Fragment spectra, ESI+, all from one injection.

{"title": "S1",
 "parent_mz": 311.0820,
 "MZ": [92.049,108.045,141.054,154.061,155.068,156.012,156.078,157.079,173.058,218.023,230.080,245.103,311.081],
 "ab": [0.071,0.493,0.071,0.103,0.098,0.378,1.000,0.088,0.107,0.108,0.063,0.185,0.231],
 "assignment": ["C6H6N+ (*c1ccc(N)cc1)","C6H6NO+","C7H9O3+","C6H8N3O2+ (*Nc1cc(OC)nc(OC)n1)","","C6H6NO2S+ (*S(=O)(=O)c1ccc(N)cc1)","C6H10N3O2+ (*Nc1cc(OC)nc(OC)n1)","","","C6H8N3O4S+ (*S(=O)(=O)Nc1cc(OC)nc(OC)n1)","","C12H13N4O2+ (loss of H2O2S)","C12H15N4O4S+ precursor"]}
Call: [M+H]+ of C12H14N4O4S, probably Sulfadimethoxine, COc1cc(NS(=O)(=O)c2ccc(N)cc2)nc(OC)n1. Likely class: Benzene and substituted derivatives. RT 4.4 min.
Candidates for C12H14N4O4S [M+H]+, with the chance of each: Sulfadimethoxine, COc1cc(NS(=O)(=O)c2ccc(N)cc2)nc(OC)n1 79%; sulphamoprine, COc1cc(OC)nc(NS(=O)(=O)c2ccc(N)cc2)n1 9%; Sulfadoxine, COc1ncnc(NS(=O)(=O)c2ccc(N)cc2)c1OC 5%; none of these 7%

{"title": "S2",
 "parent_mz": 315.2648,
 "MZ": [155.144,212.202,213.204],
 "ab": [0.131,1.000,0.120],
 "assignment": ["C10H19O+","C13H26NO+",""]}
Call: [M+H]+ of C17H34N2O3; best candidate, uncertain: 2-[3-(decanoylamino)propyl-dimethylazaniumyl]acetate, CCCCCCCCCC(=O)NCCC[N+](C)(C)CC(=O)[O-]. RT 5.1 min.
Candidates for C17H34N2O3 [M+H]+, with the chance of each: 2-[3-(decanoylamino)propyl-dimethylazaniumyl]acetate, CCCCCCCCCC(=O)NCCC[N+](C)(C)CC(=O)[O-] 54%; none of these 46%

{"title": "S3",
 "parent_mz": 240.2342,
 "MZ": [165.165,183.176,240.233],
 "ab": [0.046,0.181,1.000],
 "assignment": ["C12H21+ (loss of C3H9NO)","C12H23O+ (loss of C3H7N)","C15H30NO+ precursor"]}
Call: Tentative composition C15H30NO+. This scan alone may not settle the call. RT 5.9 min.

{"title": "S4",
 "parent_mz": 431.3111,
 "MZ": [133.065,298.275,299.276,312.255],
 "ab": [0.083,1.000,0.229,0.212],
 "assignment": ["C9H9O+","C18H36NO2+","","C18H34NO3+"]}
Call: Tentatively CCCCCCCCCCCCCC(=O)N(CCO)CCN(CC(=O)O)CC(=O)O or a related isomer (C22H42N2O6, [M+H]+). Likely class: Carboxylic acids and derivatives. RT 6.5 min.
Candidates for C22H42N2O6 [M+H]+, with the chance of each: CCCCCCCCCCCCCC(=O)N(CCO)CCN(CC(=O)O)CC(=O)O 67%; none of these 33%

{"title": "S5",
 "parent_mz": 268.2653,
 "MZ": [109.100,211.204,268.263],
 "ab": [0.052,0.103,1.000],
 "assignment": ["C8H13+","C14H27O+ (loss of C3H7N)","C17H34NO+ precursor"]}
Call: Tentative composition C17H34NO+. RT 6.7 min.

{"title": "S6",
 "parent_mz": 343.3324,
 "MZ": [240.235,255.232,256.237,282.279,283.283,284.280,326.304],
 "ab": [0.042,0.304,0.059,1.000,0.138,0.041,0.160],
 "assignment": ["","C16H31O2+ (loss of C4H12N2)","","C18H36NO+ (loss of C2H7NO)","","","C20H40NO2+ (loss of NH3)"]}
Call: Likely formula C20H42N2O2 ([M+H]+, ion C20H43N2O2+). RT 7.1 min.
Candidates for C20H42N2O2 [M+H]+, with the chance of each: N-[2-(2-hydroxyethylamino)ethyl]hexadecanamide, CCCCCCCCCCCCCCCC(=O)NCCNCCO 30%; CCCCCCCCCCCCCCCC(=O)N(CCN)CCO (in silico) 9%; none of these 61%

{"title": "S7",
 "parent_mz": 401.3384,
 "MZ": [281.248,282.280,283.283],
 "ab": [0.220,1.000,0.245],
 "assignment": ["C18H33O2+","C18H36NO+",""]}
Call: Tentatively CCCCCCCCCCCCCCCC(=O)NCCN(CCO)CC(=O)O or a related isomer (C22H44N2O4, [M+H]+). Likely class: Carboxylic acids and derivatives. RT 7.3 min.
Candidates for C22H44N2O4 [M+H]+, with the chance of each: CCCCCCCCCCCCCCCC(=O)NCCN(CCO)CC(=O)O 62%; none of these 38%

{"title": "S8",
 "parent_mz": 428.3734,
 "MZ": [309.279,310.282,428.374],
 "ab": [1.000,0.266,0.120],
 "assignment": ["C20H37O2+","","C25H50NO4+ precursor"]}
Call: Tentatively CCCCCCCCC=CCCCCCCCC(=O)OCC[N+](C)(CCO)CCO or a related isomer (C25H50NO4, [M]+). RT 7.8 min.
Candidates for C25H50NO4 [M]+, with the chance of each: CCCCCCCCC=CCCCCCCCC(=O)OCC[N+](C)(CCO)CCO 59%; none of these 41%

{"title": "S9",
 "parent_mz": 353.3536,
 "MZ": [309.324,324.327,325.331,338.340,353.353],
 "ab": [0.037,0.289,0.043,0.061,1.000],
 "assignment": ["C20H41N2+ (loss of C2H4O)","C21H42NO+ (loss of CH3N)","","","C22H45N2O+ precursor"]}
Call: Likely formula C22H44N2O ([M+H]+, ion C22H45N2O+). RT 8.0 min.
Candidates, with the chance of each: 2-(2-heptadecyl-4,5-dihydroimidazol-1-yl)ethanol, CCCCCCCCCCCCCCCCCC1=NCCN1CCO as [M+H]+ 43%; CCCCCCCCCCCCCCCC1=NCC[N+]1(CC)CCO as [M]+ 4%; none of these 53%

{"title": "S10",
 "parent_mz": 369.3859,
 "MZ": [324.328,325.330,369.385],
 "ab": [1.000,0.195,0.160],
 "assignment": ["C21H42NO+ (loss of C2H7N)","","C23H49N2O+ precursor"]}
Call: Tentative composition C23H49N2O+. RT 8.1 min.
Candidates for C23H48N2O [M+H]+, with the chance of each: Stearamidopropyl dimethylamine, CCCCCCCCCCCCCCCCCC(=O)NCCCN(C)C 33%; N-[3-(dimethylamino)propyl]-16-methylheptadecanamide, CC(C)CCCCCCCCCCCCCCC(=O)NCCCN(C)C 16%; N-[1-(dimethylamino)propan-2-yl]octadecanamide, CCCCCCCCCCCCCCCCCC(=O)NC(C)CN(C)C 3%; none of these 48%

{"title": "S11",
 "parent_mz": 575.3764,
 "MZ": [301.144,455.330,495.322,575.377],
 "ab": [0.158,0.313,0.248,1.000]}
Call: Composition C28H56NaO10+; not identified further. Another ion of the same compound would help confirm this. RT 8.1 min.

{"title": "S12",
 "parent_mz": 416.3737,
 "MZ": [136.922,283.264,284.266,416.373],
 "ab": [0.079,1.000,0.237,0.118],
 "assignment": ["","C18H35O2+","","C24H50NO4+ precursor"]}
Call: Tentative composition C24H50NO4+. Likely class: Fatty Acyls. RT 8.1 min.

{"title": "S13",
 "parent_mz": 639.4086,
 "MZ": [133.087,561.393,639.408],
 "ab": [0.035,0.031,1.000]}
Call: [M+Na]+ of C33H60O10, probably Nonoxynol-9, CCCCCCCCCc1ccc(OCCOCCOCCOCCOCCOCCOCCOCCOCCO)cc1. RT 8.2 min.
Candidates for C33H60O10 [M+Na]+, with the chance of each: Nonoxynol-9, CCCCCCCCCc1ccc(OCCOCCOCCOCCOCCOCCOCCOCCOCCO)cc1 77%; none of these 23%

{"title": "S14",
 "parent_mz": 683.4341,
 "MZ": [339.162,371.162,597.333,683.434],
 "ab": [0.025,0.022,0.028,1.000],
 "assignment": ["","C25H23O3+","C31H49O11+ (loss of C6H14)","C37H63O11+ precursor"]}
Call: [M+H]+ of C37H62O11; best candidate, uncertain: Dereplicator Identification - 26-deoxylaidlomycin, CCC(=O)OC(C(C)C(=O)O)C(C)C1OC2(CCC(C)(C3CCC(C)(C4OC(C5OC(C)(O)C(C)CC5C)CC4C)O3)O2)CC(O)C1C. This scan alone may not settle the call. RT 8.2 min.
Candidates for C37H62O11 [M+H]+, with the chance of each: Dereplicator Identification - 26-deoxylaidlomycin, CCC(=O)OC(C(C)C(=O)O)C(C)C1OC2(CCC(C)(C3CCC(C)(C4OC(C5OC(C)(O)C(C)CC5C)CC4C)O3)O2)CC(O)C1C 60%; CCC(=O)OC(C(C)C(=O)O)C(C)C1OC2(CCC1C)CCC(C)(C1CCC(C)(C3OC(C4OC(O)(CO)C(C)CC4C)CC3C)O1)O2 (in silico) 3%; none of these 37%

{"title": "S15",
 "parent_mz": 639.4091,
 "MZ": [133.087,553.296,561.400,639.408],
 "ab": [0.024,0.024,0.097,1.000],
 "assignment": ["","C27H46NaO10+ (loss of C6H14)","","C33H60NaO10+ precursor"]}
Call: [M+Na]+ of C33H60O10; best candidate, uncertain: Nonoxynol-9, CCCCCCCCCc1ccc(OCCOCCOCCOCCOCCOCCOCCOCCOCCO)cc1. RT 8.2 min.
Candidates for C33H60O10 [M+Na]+, with the chance of each: Nonoxynol-9, CCCCCCCCCc1ccc(OCCOCCOCCOCCOCCOCCOCCOCCOCCO)cc1 60%; none of these 40%

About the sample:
Source given for the study: Homo sapiens
Mass spectrometer: maXis
Health: no asthma
Material: child mattress dust
Title: Mattress Dust
MassIVE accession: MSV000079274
